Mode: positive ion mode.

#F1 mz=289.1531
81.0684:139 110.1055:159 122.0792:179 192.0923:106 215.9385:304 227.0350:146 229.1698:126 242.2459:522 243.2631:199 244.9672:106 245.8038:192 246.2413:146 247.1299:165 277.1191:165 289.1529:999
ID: Composition C12H27NaO4P+; not identified further. This ion alone may not settle the call. Some main peaks are unassigned, so the spectrum may be mixed. Retention time: 315 s.

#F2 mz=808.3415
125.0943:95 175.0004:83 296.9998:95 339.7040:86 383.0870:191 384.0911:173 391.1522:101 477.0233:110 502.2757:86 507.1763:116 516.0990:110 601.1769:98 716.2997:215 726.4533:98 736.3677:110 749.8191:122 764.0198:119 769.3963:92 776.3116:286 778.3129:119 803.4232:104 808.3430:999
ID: Tentatively Rifaximin, COC1C=COC2(C)Oc3c(C)c(O)c4c(O)c(c5c(nc6cc(C)ccn65)c4c3C2=O)NC(=O)C(C)=CC=CC(C)C(O)C(C)C(O)C(C)C(OC(C)=O)C1C (C43H51N3O11, [M+Na]+). Class: Macrolactams. Estimated probability 0.56. Retention time: 313 s.
Assigned peaks: 808.3430: precursor; 776.3116: C42H47N3NaO10+ (loss of CH4O); 716.2997: C38H47NNaO11+ (loss of C5H4N2); 601.1769: C30H30N2NaO10+; 516.0990: C24H19N3NaO9+; 384.0911: C16H18NO10+; 175.0004: C7H4NaO4+
Ranked candidates for C43H51N3O11 [M+Na]+: Rifaximin, COC1C=COC2(C)Oc3c(C)c(O)c4c(O)c(c5c(nc6cc(C)ccn65)c4c3C2=O)NC(=O)C(C)=CC=CC(C)C(O)C(C)C(O)C(C)C(OC(C)=O)C1C: 0.56; COC1C=COC2(C)Oc3c(C)c(O)c4c(c3C2=O)C(N)=C(Nc2ccccc2)C(=NC(=O)C(C)=CC=CC(C)C(O)C(C)C(O)C(C)C(OC(C)=O)C1C)C4=O: 0.05; COC(=O)C1C(C)C(OC)C=COC2(C)Oc3c(C)c(O)c4c(O)c(c5c(nc6cc(C)ccn65)c4c3C2=O)NC(=O)C(C)=CC=CC(C)C(O)C(C)C(O)C1C: 0.03; none of these: 0.36

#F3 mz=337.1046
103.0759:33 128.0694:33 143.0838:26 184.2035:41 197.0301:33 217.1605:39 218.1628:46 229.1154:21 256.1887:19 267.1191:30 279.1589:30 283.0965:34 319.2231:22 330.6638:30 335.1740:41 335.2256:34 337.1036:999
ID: Tentative composition C18H18NaO5+. This scan alone may not settle the call. Retention time: 328 s.

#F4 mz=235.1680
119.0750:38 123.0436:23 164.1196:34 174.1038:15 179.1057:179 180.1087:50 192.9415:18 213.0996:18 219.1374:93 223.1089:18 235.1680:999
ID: [M+H]+ of C15H22O2, probably 3,5-Ditert-butyl-4-hydroxybenzaldehyde, CC(C)(C)c1cc(C=O)cc(C(C)(C)C)c1O. Estimated probability 0.86. Retention time: 359 s.
Assigned peaks: 235.1680: precursor; 219.1374: C14H19O2+ (loss of CH4); 179.1057: C11H15O2+ (*c1cc(C=O)cc(C(C)(C)C)c1O); 164.1196: C11H16O+•; 123.0436: C7H7O2+
Ranked candidates for C15H22O2 [M+H]+: 3,5-Ditert-butyl-4-hydroxybenzaldehyde, CC(C)(C)c1cc(C=O)cc(C(C)(C)C)c1O: 0.86; 3,5-Di-tert-butylsalicylaldehyde, CC(C)(C)c1cc(C=O)c(O)c(C(C)(C)C)c1: 0.05; none of these: 0.09

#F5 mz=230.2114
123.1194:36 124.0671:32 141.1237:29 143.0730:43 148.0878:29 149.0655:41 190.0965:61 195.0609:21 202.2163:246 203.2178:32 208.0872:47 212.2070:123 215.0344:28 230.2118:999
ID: Tentative composition C13H28NO2+. Retention time: 315 s.

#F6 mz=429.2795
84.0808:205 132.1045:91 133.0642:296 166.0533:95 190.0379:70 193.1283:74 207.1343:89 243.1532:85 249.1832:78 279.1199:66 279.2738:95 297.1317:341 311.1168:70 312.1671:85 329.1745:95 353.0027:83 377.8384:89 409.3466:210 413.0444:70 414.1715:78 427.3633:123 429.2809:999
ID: By mass alone: 84.0808 C5H10N+. Often a marker: 84.0808 (lysine or pipecolate immonium); isomers are possible. Retention time: 303 s.

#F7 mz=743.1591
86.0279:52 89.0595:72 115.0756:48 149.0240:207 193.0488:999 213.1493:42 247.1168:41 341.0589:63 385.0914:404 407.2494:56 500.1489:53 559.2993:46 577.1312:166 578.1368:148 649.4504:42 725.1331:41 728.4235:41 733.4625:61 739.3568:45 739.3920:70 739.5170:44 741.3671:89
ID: Tentative composition C38H31O16+. Estimated probability 0.80. Retention time: 343 s.
Assigned peaks: 578.1368: C37H22O7+•; 577.1312: C30H25O12+; 385.0914: C20H17O8+; 193.0488: C10H9O4+; 115.0756: C6H11O2+; 89.0595: C4H9O2+
Ranked candidates for C38H30O16 [M+H]+: O=C(O)c1ccc(C(=O)OCCOC(=O)c2ccc(C(=O)OCCOC(=O)c3ccc(C(=O)OCCOC(=O)c4ccc(C(=O)O)cc4)cc3)cc2)cc1: 0.35; none of these: 0.65

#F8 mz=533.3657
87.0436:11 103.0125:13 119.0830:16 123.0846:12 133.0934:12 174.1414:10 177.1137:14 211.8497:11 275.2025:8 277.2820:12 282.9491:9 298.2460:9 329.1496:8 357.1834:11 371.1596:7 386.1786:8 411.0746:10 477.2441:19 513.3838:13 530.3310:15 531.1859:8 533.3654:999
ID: Tentative composition C32H53O4S+. This scan alone may not settle the call. Retention time: 357 s.

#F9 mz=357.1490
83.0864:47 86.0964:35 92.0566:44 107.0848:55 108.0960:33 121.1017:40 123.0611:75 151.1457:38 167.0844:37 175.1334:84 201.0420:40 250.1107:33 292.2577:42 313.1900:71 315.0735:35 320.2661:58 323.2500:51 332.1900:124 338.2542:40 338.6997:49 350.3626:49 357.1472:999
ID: By mass alone: 107.0848 C8H11+, 86.0964 C5H12N+. Often a marker: 86.0964 (leucine or isoleucine immonium); isomers are possible. Retention time: 322 s.

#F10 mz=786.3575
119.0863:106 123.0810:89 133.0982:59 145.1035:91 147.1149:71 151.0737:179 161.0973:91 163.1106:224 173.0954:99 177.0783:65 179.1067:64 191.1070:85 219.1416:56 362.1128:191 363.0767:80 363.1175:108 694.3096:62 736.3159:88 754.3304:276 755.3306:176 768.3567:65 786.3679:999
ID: Tentatively Rifaximin, COC1C=COC2(C)Oc3c(C)c(O)c4c(O)c(c5c(nc6cc(C)ccn65)c4c3C2=O)NC(=O)C(C)=CC=CC(C)C(O)C(C)C(O)C(C)C(OC(C)=O)C1C (C43H51N3O11, [M+H]+). Class: Macrolactams. Estimated probability 0.56. Retention time: 314 s.
Assigned peaks: 754.3304: C42H48N3O10+ (loss of CH4O); 694.3096: C40H44N3O8+ (loss of C3H8O3); 362.1128: C20H16N3O4+; 191.1070: C12H15O2+; 179.1067: C11H15O2+; 177.0783: C10H11NO2+•; 173.0954: C12H13O+; 163.1106: C11H15O+; 151.0737: C7H9N3O+•; 123.0810: C8H11O+
Ranked candidates for C43H51N3O11 [M+H]+: Rifaximin, COC1C=COC2(C)Oc3c(C)c(O)c4c(O)c(c5c(nc6cc(C)ccn65)c4c3C2=O)NC(=O)C(C)=CC=CC(C)C(O)C(C)C(O)C(C)C(OC(C)=O)C1C: 0.56; COC1C=COC2(C)Oc3c(C)c(O)c4c(c3C2=O)C(N)=C(Nc2ccccc2)C(=NC(=O)C(C)=CC=CC(C)C(O)C(C)C(O)C(C)C(OC(C)=O)C1C)C4=O: 0.07; COC(=O)C1C(C)C(OC)C=COC2(C)Oc3c(C)c(O)c4c(O)c(c5c(nc6cc(C)ccn65)c4c3C2=O)NC(=O)C(C)=CC=CC(C)C(O)C(C)C(O)C1C: 0.06; COC1C=COC2(C)Oc3c(C)c(O)c4c(O)c(c5c(nc6ccc(C)cn65)c4c3C2=O)NC(=O)C(C)=CC=CC(C)C(O)C(C)C(O)C(C)C(OC(C)=O)C1C: 0.04; COC1C=COC2(C)Oc3c(C)c(O)c4c(O)c(c5c(nc6c(C)cccn65)c4c3C2=O)NC(=O)C(C)=CC=CC(C)C(O)C(C)C(O)C(C)C(OC(C)=O)C1C: 0.04; none of these: 0.23

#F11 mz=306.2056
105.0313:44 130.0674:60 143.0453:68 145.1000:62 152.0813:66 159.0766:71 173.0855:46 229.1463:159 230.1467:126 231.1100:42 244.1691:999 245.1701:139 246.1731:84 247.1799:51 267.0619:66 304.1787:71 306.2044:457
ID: Ion C18H28NO3+, likely [M+H]+ of C18H27NO3; structure open. This scan alone may not settle the call. Estimated probability 0.83. Retention time: 343 s.
Assigned peaks: 306.2044: precursor; 244.1691: C16H22NO+ (loss of C2H6O2); 229.1463: C15H19NO+•; 145.1000: C11H13+
Ranked candidates for C18H27NO3 [M+H]+: Droxypropine, CCC(=O)C1(c2ccccc2)CCN(CCOCCO)CC1: 0.38; none of these: 0.62

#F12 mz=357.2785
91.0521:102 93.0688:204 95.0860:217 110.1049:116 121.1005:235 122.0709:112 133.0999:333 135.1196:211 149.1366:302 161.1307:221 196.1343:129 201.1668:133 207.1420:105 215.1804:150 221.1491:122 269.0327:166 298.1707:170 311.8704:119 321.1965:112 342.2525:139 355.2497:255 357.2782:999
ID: Tentative composition C24H37O2+. Some main peaks are unassigned, so the spectrum may be mixed. Retention time: 295 s.

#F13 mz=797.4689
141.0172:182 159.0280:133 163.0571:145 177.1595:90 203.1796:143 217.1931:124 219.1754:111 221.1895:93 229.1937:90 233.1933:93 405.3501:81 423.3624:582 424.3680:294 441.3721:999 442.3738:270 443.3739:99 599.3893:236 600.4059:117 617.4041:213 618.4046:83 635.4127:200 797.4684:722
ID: [M+H]+ of C42H68O14; a weak lead is Soyasaponin III, CC1(C)CC(O)C2(C)CCC3(C)C(=CCC4C5(C)CCC(OC6OC(C(=O)O)C(O)C(O)C6OC6OC(CO)C(O)C(O)C6O)C(C)(CO)C5CCC43C)C2C1 or something close to it. Class: Prenol lipids. Estimated probability 0.67. Retention time: 297 s.
Assigned peaks: 797.4684: precursor; 635.4127: C36H59O9+; 617.4041: C36H57O8+; 441.3721: C30H49O2+; 424.3680: C30H48O+•; 423.3624: C30H47O+; 405.3501: C30H45+; 229.1937: C17H25+; 221.1895: C15H25O+; 203.1796: C15H23+; 159.0280: C6H7O5+; 141.0172: C6H5O4+
Ranked candidates for C42H68O14 [M+H]+: Soyasaponin III, CC1(C)CC(O)C2(C)CCC3(C)C(=CCC4C5(C)CCC(OC6OC(C(=O)O)C(O)C(O)C6OC6OC(CO)C(O)C(O)C6O)C(C)(CO)C5CCC43C)C2C1: 0.67; CC1(C)CC2C3=CCC4C5(C)CCC(OC6OC(C(=O)O)C(O)C(O)C6OC6OC(CO)C(O)C(O)C6O)C(C)(CO)C5CCC4(C)C3(C)CCC2(C)CC1O: 0.07; none of these: 0.26

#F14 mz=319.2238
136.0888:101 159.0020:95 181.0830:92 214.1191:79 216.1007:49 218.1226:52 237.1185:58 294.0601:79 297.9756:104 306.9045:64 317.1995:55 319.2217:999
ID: Tentative composition C18H32NaO3+. This scan alone may not settle the call. Retention time: 351 s.

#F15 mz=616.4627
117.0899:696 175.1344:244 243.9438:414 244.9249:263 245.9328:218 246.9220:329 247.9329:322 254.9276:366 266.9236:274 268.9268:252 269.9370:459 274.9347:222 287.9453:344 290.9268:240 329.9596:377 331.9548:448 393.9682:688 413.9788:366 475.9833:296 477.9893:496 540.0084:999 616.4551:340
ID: Tentative composition C30H66NO11+. This scan alone may not settle the call. Some main peaks are unassigned, so the spectrum may be mixed. Retention time: 305 s.

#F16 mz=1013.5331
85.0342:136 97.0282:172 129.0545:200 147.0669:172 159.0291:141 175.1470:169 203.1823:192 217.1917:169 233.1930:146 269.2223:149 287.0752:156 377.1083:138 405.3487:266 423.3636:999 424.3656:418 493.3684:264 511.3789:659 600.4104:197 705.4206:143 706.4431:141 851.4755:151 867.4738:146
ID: Mass differences fit C6H10O4 to 867.4738. By mass alone: 129.0545 C6H9O3+, 97.0282 C5H5O2+. Retention time: 293 s.

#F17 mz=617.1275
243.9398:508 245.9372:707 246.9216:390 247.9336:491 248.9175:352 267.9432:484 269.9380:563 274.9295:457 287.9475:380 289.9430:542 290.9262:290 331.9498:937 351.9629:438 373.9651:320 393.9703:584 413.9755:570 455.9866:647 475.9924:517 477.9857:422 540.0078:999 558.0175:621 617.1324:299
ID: Composition C30H26NaO13+; not identified further. This ion alone may not settle the call. Some main peaks are unassigned, so the spectrum may be mixed. Retention time: 309 s.

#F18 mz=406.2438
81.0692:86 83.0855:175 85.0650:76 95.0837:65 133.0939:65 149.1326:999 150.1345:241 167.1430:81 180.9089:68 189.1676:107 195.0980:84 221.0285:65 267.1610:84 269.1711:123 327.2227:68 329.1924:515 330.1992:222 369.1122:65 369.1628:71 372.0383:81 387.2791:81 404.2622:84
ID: Tentative composition C19H36NO8+. This scan alone may not settle the call. Some main peaks are unassigned, so the spectrum may be mixed. Retention time: 321 s.

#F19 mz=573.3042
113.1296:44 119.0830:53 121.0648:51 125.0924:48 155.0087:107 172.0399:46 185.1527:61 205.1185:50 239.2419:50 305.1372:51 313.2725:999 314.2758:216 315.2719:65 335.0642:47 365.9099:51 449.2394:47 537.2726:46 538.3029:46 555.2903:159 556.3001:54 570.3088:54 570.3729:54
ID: A weak lead: LPI 16:0, C25H49O12P, [M+H]+. Estimated probability 0.58. Retention time: 322 s.
Assigned peaks: 555.2903: C25H48O11P+ (loss of H2O); 313.2725: C19H37O3+; 305.1372: C17H21O5+; 185.1527: C11H21O2+; 121.0648: C8H9O+

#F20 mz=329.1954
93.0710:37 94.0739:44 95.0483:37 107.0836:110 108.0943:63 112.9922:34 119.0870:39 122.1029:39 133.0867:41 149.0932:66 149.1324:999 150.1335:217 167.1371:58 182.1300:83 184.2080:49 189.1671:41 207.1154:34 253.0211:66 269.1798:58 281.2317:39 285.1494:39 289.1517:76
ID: Tentative composition C17H29O6+. Estimated probability 0.57. Retention time: 320 s.
Assigned peaks: 149.1324: C11H17+

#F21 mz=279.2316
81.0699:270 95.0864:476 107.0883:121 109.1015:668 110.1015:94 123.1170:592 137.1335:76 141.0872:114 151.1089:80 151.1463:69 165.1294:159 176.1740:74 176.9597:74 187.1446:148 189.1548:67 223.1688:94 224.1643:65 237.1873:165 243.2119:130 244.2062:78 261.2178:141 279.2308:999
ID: Composition C18H31O2+; not identified further. Retention time: 351 s.

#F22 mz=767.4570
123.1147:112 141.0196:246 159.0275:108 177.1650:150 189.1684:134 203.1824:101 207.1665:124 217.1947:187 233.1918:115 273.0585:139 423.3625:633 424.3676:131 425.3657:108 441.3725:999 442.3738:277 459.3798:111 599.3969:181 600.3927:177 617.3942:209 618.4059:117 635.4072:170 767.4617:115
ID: Tentative composition C41H67O13+. This scan alone may not settle the call. Retention time: 300 s.

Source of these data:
Organism: Homo sapiens
Acquired on: maXis impact HD
Method: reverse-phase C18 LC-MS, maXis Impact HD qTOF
Extract: 90% ethanol-water
Material: stool (fecal swab)
Dataset: American Gut Phase 1 - Metabolomics
